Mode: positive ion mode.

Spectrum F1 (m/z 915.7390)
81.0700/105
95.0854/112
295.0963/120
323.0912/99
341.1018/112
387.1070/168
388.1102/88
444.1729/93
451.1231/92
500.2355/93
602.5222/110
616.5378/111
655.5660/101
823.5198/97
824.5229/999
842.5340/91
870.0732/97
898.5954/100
Small ions: 81.0700 C6H9+. Energy setting: 25.

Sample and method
Source: Mus musculus
Instrument: Thermo Q Exactive Plus Orbitrap
Preparation in this study: Liver homogenized in water, extracted with CHCl3/MeOH with internal standards, phase separation with ammonium acetate; direct infusion ESI positive on Q Exactive Plus, LipidXplorer quantification.
Treatment: 500 nm polystyrene microplastic
Dose: 100 mg/kg body weight weekly
Time: 12 weeks
Material: liver
This injection: chromatography: None (Direct infusion)
Data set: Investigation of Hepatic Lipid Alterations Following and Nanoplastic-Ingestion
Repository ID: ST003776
